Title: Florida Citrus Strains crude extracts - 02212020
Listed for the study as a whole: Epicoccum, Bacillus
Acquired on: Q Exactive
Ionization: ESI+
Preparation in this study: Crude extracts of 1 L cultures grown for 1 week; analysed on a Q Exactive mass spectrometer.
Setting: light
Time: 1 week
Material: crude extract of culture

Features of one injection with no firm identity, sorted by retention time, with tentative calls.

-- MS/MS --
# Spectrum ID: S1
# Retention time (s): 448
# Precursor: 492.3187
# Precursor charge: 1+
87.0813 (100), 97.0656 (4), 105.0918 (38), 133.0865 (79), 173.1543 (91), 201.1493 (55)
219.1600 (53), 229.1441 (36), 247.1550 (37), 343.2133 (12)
Candidate ion formulas, none certain: C24H46NO9+ 0.81. The first would be C24H42O9 as [M+NH4]+. Assuming C24H46NO9+: peaks explained: 343.2133 C18H31O6+, 247.1550 C12H23O5+, 229.1441 C12H21O4+, 219.1600 C11H23O4+, 201.1493 C11H21O3+, 173.1543 C10H21O2+, 133.0865 C6H13O3+, 105.0918 C5H13O2+, 97.0656 C6H9O+, 87.0813 C5H11O+.

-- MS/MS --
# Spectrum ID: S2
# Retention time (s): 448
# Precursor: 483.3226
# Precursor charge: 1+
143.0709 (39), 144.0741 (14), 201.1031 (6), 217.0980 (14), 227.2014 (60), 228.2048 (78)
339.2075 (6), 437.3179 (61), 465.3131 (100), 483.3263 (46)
Precursor loses H2O to 465.3131, CH2O2 to 437.3179. Small ions: 143.0709 C7H11O3+.

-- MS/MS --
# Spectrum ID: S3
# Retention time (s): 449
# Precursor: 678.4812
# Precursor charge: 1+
85.1021 (22) <C6H13+>, 87.0449 (22) <C4H7O2+>, 89.0606 (100) <C4H9O2+>, 121.0654 (16) <C8H9O+>, 133.0865 (71) <C6H13O3+>, 147.0809 (10) <C10H11O+>
165.0916 (9) <C10H13O2+>, 177.1129 (20) <C8H17O4+>, 247.2065 (24) <C17H27O+>, 291.2327 (34) <C19H31O2+>
[M+NH4]+ of C35H64O11; a weak lead is CCCCCCCCCc1ccc(OCCOCCOCCOCCOCCOCCOCCOCCOCCOCCO)cc1 or something close to it. Likely class: Phenol ethers.
Candidates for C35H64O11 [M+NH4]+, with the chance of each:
0.18 CCCCCCCCCc1ccc(OCCOCCOCCOCCOCCOCCOCCOCCOCCOCCO)cc1
0.14 CCCCCCC(C)(C)c1ccc(OCCOCCOCCOCCOCCOCCOCCOCCOCCOCCO)cc1
0.06 CC(C)CC(C)CC(C)c1ccc(OCCOCCOCCOCCOCCOCCOCCOCCOCCOCCO)cc1
0.62 other

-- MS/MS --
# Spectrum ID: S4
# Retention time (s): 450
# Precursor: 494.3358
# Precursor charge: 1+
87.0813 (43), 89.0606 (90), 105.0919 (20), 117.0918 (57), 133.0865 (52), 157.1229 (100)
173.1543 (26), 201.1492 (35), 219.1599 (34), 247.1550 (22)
Candidate ion formulas, none certain: C24H48NO9+ 0.16. Small ions: 157.1229 C9H17O2+, 133.0865 C6H13O3+, 117.0918 C6H13O2+, 105.0919 C5H13O2+, 89.0606 C4H9O2+, 87.0813 C5H11O+.

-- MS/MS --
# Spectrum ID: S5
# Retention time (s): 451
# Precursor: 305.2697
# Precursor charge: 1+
81.0708 (15) <C6H9+>, 83.0863 (20) <C6H11+>, 85.1020 (21) <C6H13+>, 89.0606 (100), 95.0863 (9) <C7H11+>, 109.1019 (12) <C8H13+>
121.1018 (11) <C9H13+>, 133.0866 (17), 151.0972 (43) <C6H15O4+>, 216.1026 (20)
[M+H]+ of C17H36O4; a weak lead is 2-[2-(2-undecoxyethoxy)ethoxy]ethanol, CCCCCCCCCCCOCCOCCOCCO or something close to it. Likely class: Organooxygen compounds.
Candidates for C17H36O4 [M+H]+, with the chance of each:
0.64 2-[2-(2-undecoxyethoxy)ethoxy]ethanol, CCCCCCCCCCCOCCOCCOCCO
0.03 2-[2-[2-(8-methyldecoxy)ethoxy]ethoxy]ethanol, CCC(C)CCCCCCCOCCOCCOCCO
0.33 other

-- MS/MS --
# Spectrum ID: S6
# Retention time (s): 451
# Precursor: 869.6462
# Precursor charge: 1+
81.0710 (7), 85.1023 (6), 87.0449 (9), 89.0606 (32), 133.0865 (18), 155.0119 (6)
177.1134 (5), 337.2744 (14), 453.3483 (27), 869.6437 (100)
Small ions: 133.0865 C6H13O3+, 89.0606 C4H9O2+, 87.0449 C4H7O2+, 85.1023 C6H13+, 81.0710 C6H9+.

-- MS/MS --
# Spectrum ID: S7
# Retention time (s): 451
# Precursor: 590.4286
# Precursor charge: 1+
85.1021 (22) <C6H13+>, 87.0449 (15) <C4H7O2+>, 89.0606 (100), 121.0655 (28) <C8H9O+>, 133.0865 (71), 165.0916 (18) <C10H13O2+>
177.1129 (23), 247.2064 (26) <C17H27O+>, 291.2328 (42) <C19H31O2+>, 573.4016 (20) <C31H57O9+ (loss of NH3)>
[M+NH4]+ of C31H56O9; a weak lead is CCCCCCCCCc1ccc(OCCOCCOCCOCCOCCOCCOCCOCCO)cc1 or something close to it. Likely class: Phenol ethers.
Candidates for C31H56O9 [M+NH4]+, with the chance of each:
0.30 CCCCCCCCCc1ccc(OCCOCCOCCOCCOCCOCCOCCOCCO)cc1
0.20 CCCCCCC(C)(C)c1ccc(OCCOCCOCCOCCOCCOCCOCCOCCO)cc1
0.50 other

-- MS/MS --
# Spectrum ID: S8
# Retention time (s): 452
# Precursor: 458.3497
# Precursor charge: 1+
85.1020 (32) <C6H13+>, 89.0605 (92), 121.0653 (86) <C8H9O+>, 133.0864 (68), 165.0915 (54) <C10H13O2+>, 209.1178 (23) <C12H17O3+>
247.2062 (22) <C17H27O+>, 291.2325 (22), 315.1810 (100) <C16H27O6+>, 441.3223 (26) <C25H45O6+ (loss of NH3)>
[M+NH4]+ of C25H44O6; a weak lead is CCCCCCCCCc1ccc(OCCOCCOCCOCCOCCO)cc1 or something close to it.
Candidates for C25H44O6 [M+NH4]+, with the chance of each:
0.28 CCCCCCC(C)(C)c1ccc(OCCOCCOCCOCCOCCO)cc1
0.14 CCCCCCCCCc1ccc(OCCOCCOCCOCCOCCO)cc1
0.58 other

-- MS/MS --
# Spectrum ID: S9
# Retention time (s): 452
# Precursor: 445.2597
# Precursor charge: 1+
81.0708 (25) <C6H9+>, 83.0865 (26) <C6H11+>, 93.0707 (14) <C7H9+>, 95.0864 (26) <C7H11+>, 107.0862 (17) <C8H11+>, 109.1019 (17) <C8H13+>
121.1020 (13) <C9H13+>, 135.1172 (14) <C10H15+>, 197.0816 (100) <C10H13O4+>, 427.3137 (23)
Best ion formula, uncertain: C26H37O6+.

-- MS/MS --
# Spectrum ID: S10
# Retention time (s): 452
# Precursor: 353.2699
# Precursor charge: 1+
81.0708 (92) <C6H9+>, 93.0708 (52) <C7H9+>, 95.0864 (87) <C7H11+>, 109.1020 (60) <C8H13+>, 121.0656 (67) <C8H9O+>, 121.1021 (47) <C9H13+>
135.1176 (53) <C10H15+>, 243.2121 (49) <C18H27+>, 261.2222 (100) <C18H29O+ (loss of C3H8O3)>, 353.2689 (98) <C21H37O4+ (precursor)>
Tentatively the lipid MG 18:3 (C21H36O4, [M+H]+).

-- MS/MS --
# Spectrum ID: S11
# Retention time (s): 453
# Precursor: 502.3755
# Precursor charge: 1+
85.1021 (23) <C6H13+>, 89.0606 (100), 121.0655 (57) <C8H9O+>, 133.0865 (67), 165.0917 (39) <C10H13O2+>, 177.1129 (21)
247.2066 (24) <C17H27O+>, 291.2328 (39), 359.2075 (50) <C18H31O7+>, 485.3492 (32) <C27H49O7+ (loss of NH3)>
[M+NH4]+ of C27H48O7; a weak lead is CCCCCCCCCc1ccc(OCCOCCOCCOCCOCCOCCO)cc1 or something close to it. Likely class: Benzene and substituted derivatives.
Candidates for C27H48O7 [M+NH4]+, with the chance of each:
0.21 CCCCCCC(C)(C)c1ccc(OCCOCCOCCOCCOCCOCCO)cc1
0.14 CCCCCCCCCc1ccc(OCCOCCOCCOCCOCCOCCO)cc1
0.65 other

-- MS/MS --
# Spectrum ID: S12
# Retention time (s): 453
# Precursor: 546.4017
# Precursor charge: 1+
85.1020 (18) <C6H13+>, 89.0605 (100), 121.0654 (45) <C8H9O+>, 133.0865 (69), 165.0916 (26) <C10H13O2+>, 177.1130 (20)
247.2064 (16) <C17H27O+>, 291.2326 (32) <C19H31O2+>, 403.2338 (18) <C20H35O8+>, 529.3750 (17) <C29H53O8+ (loss of NH3)>
[M+NH4]+ of C29H52O8; a weak lead is CCCCCCCCCc1ccc(OCCOCCOCCOCCOCCOCCOCCO)cc1 or something close to it.
Candidates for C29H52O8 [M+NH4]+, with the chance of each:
0.22 CCCCCCCCCc1ccc(OCCOCCOCCOCCOCCOCCOCCO)cc1
0.18 CCCCCCC(C)(C)c1ccc(OCCOCCOCCOCCOCCOCCOCCO)cc1
0.60 other

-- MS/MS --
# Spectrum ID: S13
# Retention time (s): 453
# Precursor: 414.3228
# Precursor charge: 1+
85.1020 (20) <C6H13+>, 89.0605 (43), 93.0707 (7) <C7H9+>, 121.0654 (59) <C8H9O+>, 133.0865 (23), 165.0916 (41) <C10H13O2+>
177.1129 (6), 209.1178 (11) <C12H17O3+>, 271.1548 (100) <C14H23O5+>, 397.2961 (10) <C23H41O5+ (loss of NH3)>
Ion C23H44NO5+, likely [M+NH4]+ of C23H40O5; structure open.
Candidates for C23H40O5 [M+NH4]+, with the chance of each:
0.30 CCCCCCC(C)(C)c1ccc(OCCOCCOCCOCCO)cc1
0.70 other

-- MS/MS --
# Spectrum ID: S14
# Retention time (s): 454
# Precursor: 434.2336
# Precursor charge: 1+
162.0556 (5) <C9H8NO2+>, 173.1332 (35) <C13H17+>, 187.1488 (6) <C14H19+>, 216.0663 (59) <C12H10NO3+>, 230.0818 (10) <C13H12NO3+>, 244.0979 (6) <C14H14NO3+>
248.0562 (100), 258.0769 (10) <C14H12NO4+>, 416.2234 (36) <C27H30NO3+ (loss of H2O)>, 434.2337 (12) <C27H32NO4+ (precursor)>
Ion C27H32NO4+, likely [M+H]+ of C27H31NO4; structure open.
Candidates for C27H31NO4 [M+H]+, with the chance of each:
0.48 Ilicicolin H, CC=CC1C(C(=O)c2c(O)ncc(-c3ccc(O)cc3)c2O)C=C(C)C2CCC(C)CC21
0.52 other

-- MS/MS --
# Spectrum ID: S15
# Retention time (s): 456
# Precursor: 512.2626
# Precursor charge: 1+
81.0708 (4), 85.1021 (9) <C6H13+>, 89.0606 (71), 133.0866 (45), 177.1129 (13), 327.2024 (16)
379.3290 (4), 494.2532 (100) <C27H37NNaO6+ (loss of H2O)>, 495.3912 (8), 512.2675 (9) <C27H39NNaO7+ (precursor)>
Ion C27H39NNaO7+, likely [M+Na]+ of C27H39NO7; structure open. This ion alone may not settle the call.
